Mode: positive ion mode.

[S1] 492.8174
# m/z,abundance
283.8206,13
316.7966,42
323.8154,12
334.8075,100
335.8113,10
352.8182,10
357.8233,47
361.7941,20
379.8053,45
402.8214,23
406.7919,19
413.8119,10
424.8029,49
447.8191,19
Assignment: Reads as inorganic or metal-containing ion. (p = 0.80). It comes off at 427 s.

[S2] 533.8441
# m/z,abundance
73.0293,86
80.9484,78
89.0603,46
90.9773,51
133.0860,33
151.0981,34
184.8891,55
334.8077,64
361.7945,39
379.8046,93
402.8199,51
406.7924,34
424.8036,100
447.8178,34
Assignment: Reads as inorganic or metal-containing ion. (p = 0.80). It comes off at 427 s.

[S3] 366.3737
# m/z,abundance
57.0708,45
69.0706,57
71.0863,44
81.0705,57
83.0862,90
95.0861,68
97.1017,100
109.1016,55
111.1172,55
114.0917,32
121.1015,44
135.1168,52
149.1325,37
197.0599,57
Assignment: Main product ions: 111.1172 C8H15+, 97.1017 C7H13+, 95.0861 C7H11+, 83.0862 C6H11+, 81.0705 C6H9+, 69.0706 C5H9+. Ion C24H48NO+, likely [M+H]+ of C24H47NO; structure open. (p = 0.93). It comes off at 427 s.

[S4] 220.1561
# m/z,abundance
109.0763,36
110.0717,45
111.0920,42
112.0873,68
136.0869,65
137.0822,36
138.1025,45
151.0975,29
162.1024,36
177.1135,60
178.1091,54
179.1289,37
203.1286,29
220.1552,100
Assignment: Mass differences fit C3H6 to 178.1091. Assigned ions: 178.1091 C8H12N5+, 138.1025 C7H12N3+, 136.0869 C7H10N3+, 112.0873 C5H10N3+, 111.0920 C6H11N2+, 110.0717 C5H8N3+. Tentative composition C11H18N5+. (p = 0.52). It comes off at 427 s.

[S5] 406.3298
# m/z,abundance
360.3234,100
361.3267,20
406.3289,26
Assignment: Tentative composition C23H45NNaO3+. (p = 0.68). It comes off at 428 s.
Ranked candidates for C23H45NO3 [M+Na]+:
- Serinolamide A, CCCCCCCCCCCCCC=CCCC(=O)N(C)C(CO)COC, p=0.26
- something else, p=0.74

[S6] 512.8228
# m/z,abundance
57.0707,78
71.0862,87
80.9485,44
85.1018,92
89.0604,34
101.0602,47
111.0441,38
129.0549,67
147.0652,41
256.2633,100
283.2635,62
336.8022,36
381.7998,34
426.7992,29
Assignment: By mass alone: 85.1018 C6H13+, 71.0862 C5H11+, 57.0707 C4H9+. It comes off at 428 s.

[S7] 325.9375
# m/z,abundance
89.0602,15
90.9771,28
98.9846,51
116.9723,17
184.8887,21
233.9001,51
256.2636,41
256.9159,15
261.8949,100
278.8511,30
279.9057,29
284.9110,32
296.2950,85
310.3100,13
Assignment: Reads as inorganic or metal-containing ion. (p = 0.80). It comes off at 428 s.

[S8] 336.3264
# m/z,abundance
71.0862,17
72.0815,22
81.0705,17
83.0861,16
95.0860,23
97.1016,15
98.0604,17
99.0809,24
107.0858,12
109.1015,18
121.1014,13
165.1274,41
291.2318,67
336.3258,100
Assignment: The ion is C22H42NO+. This scan alone may not settle the call. (p = 0.95). It comes off at 429 s.

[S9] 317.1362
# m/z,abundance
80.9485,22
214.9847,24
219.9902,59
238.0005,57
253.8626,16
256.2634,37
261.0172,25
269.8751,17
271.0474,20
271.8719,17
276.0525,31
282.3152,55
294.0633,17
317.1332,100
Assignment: Unknown. It comes off at 430 s.

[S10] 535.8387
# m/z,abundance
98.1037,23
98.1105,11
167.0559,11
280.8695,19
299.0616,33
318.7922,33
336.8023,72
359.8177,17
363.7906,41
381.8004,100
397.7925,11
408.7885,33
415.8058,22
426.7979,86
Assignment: Reads as inorganic or metal-containing ion. (p = 0.80). It comes off at 430 s.

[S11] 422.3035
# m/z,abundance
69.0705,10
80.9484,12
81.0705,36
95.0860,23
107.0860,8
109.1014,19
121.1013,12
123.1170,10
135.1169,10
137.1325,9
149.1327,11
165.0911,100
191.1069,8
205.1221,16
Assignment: Ion C23H45KNO3+, likely [M+K]+ of C23H45NO3; structure open. Another ion of the same compound would help confirm this. (p = 0.77). It comes off at 431 s.

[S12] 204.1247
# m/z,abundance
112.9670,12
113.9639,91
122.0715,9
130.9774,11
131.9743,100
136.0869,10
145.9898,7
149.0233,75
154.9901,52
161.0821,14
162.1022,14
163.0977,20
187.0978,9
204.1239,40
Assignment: Tentative composition C10H14N5+. This spectrum alone may not be enough to confirm it. Some main peaks are unassigned, so the spectrum may be mixed. It comes off at 433 s.

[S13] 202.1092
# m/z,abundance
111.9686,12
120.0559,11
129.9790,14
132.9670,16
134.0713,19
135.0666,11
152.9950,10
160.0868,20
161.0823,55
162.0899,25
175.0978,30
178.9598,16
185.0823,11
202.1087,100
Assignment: Mass differences fit NH3 to 185.0823, HCN to 175.0978. Tentative composition C10H12N5+. This spectrum alone may not be enough to confirm it. (p = 0.84). It comes off at 434 s.

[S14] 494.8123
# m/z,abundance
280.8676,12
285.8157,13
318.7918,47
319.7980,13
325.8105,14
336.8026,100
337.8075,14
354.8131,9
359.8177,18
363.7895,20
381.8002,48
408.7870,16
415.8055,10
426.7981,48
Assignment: Reads as inorganic or metal-containing ion. (p = 0.80). It comes off at 435 s.

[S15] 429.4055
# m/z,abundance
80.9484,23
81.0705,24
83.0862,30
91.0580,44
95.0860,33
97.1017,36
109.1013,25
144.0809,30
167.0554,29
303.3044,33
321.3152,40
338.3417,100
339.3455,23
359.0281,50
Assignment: Peaks explained: 338.3417 C22H44NO+, 321.3152 C22H41O+, 303.3044 C22H39+, 97.1017 C7H13+, 95.0860 C7H11+, 83.0862 C6H11+. Tentative composition C25H53N2O3+. (p = 0.78). It comes off at 435 s.

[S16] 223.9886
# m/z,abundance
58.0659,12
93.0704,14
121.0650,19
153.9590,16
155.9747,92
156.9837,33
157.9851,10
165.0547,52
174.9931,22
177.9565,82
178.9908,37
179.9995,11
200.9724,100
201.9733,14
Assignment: Reads as inorganic or metal-containing ion. This scan alone may not settle the call. (p = 0.78). It comes off at 436 s.

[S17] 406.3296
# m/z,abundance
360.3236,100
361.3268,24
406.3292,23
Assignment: Ion C23H45NNaO3+, likely [M+Na]+ of C23H45NO3; structure open. (p = 0.71). It comes off at 438 s.
Ranked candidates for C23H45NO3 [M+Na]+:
- Serinolamide A, CCCCCCCCCCCCCC=CCCC(=O)N(C)C(CO)COC, p=0.26
- 11-(dodecanoylamino)undecanoic acid, CCCCCCCCCCCC(=O)NCCCCCCCCCCC(=O)O, p=0.03
- something else, p=0.71

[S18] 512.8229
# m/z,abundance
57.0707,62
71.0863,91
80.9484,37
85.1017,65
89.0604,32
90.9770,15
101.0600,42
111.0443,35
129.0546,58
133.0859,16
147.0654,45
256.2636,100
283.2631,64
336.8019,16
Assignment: By mass alone: 85.1017 C6H13+, 71.0863 C5H11+, 57.0707 C4H9+. It comes off at 440 s.

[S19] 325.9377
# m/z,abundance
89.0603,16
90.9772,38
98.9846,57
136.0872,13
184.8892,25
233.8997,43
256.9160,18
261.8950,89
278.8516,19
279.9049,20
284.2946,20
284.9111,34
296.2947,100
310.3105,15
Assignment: Reads as inorganic or metal-containing ion. (p = 0.80). It comes off at 440 s.

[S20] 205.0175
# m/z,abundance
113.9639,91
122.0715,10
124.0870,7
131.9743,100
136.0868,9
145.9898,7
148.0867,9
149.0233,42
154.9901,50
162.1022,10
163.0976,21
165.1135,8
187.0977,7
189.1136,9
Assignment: Likely iron adduct ion: FeC7H9N4+. (p = 0.77). It comes off at 441 s.

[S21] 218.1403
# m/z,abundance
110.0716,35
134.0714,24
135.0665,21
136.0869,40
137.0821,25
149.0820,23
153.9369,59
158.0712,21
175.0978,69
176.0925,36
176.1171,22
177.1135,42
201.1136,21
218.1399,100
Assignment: Mass differences fit NH3 to 201.1136. Tentative composition C11H16N5+. (p = 0.56). It comes off at 441 s.

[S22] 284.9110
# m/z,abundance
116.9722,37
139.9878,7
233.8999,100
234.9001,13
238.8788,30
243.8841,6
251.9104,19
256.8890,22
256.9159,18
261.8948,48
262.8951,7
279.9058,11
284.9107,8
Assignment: Reads as inorganic or metal-containing ion. (p = 0.80). It comes off at 442 s.

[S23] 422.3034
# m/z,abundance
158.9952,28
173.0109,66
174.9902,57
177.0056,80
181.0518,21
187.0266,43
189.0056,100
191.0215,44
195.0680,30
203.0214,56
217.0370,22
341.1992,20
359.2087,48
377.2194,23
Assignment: The ion is C23H45KNO3+. Another ion of the same compound would help confirm this. Some main peaks are unassigned, so the spectrum may be mixed. It comes off at 442 s.

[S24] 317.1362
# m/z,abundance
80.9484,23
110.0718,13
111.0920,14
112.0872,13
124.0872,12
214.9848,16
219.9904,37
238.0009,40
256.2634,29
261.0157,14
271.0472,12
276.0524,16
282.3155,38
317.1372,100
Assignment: By mass alone: 112.0872 C5H10N3+, 111.0920 C6H11N2+, 110.0718 C5H8N3+. Commonly read as 110.0718 (histidine immonium), though other structures fit. It comes off at 444 s.

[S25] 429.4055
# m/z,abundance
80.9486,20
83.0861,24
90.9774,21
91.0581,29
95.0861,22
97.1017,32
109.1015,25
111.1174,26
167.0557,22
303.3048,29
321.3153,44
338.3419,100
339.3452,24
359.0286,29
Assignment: Tentative composition C25H53N2O3+. (p = 0.78). It comes off at 446 s.

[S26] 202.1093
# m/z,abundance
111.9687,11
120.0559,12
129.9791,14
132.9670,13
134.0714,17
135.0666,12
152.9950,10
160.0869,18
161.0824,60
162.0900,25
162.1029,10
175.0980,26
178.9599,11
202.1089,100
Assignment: Mass differences fit HCN to 175.0980. Tentative composition C10H12N5+. This spectrum alone may not be enough to confirm it. (p = 0.79). It comes off at 446 s.

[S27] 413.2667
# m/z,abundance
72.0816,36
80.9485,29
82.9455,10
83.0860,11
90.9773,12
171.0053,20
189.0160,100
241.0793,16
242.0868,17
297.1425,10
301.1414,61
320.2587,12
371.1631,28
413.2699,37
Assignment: Main product ions: 301.1414 C16H22NaO4+, 189.0160 C8H6NaO4+. [M+Na]+ of C24H38O4; a weak lead is Diisooctyl phthalate, CC(C)CCCCCOC(=O)c1ccccc1C(=O)OCCCCCC(C)C or something close to it. Class: Benzene and substituted derivatives. (p = 0.56). It comes off at 447 s.
Ranked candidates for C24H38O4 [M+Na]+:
- Dioctyl Phthalate, CCCCCCCCOC(=O)c1ccccc1C(=O)OCCCCCCCC, p=0.26
- Diisooctyl phthalate, CC(C)CCCCCOC(=O)c1ccccc1C(=O)OCCCCCC(C)C, p=0.18
- something else, p=0.56

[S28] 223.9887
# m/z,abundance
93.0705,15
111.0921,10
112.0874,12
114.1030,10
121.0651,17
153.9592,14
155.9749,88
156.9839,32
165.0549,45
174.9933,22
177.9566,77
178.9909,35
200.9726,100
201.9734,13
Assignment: Reads as inorganic or metal-containing ion. This scan alone may not settle the call. (p = 0.78). It comes off at 447 s.

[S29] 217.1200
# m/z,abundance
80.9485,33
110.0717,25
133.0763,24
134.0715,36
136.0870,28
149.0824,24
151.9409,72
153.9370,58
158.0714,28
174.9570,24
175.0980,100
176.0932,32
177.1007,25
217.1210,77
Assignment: Tentative composition C10H13N6+. This scan alone may not settle the call. (p = 0.88). It comes off at 448 s.

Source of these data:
Organism: Mus musculus
Instrument: Q Exactive Plus
Treatment: imidacloprid
Material: cells
Strain: Neuro-2a
Data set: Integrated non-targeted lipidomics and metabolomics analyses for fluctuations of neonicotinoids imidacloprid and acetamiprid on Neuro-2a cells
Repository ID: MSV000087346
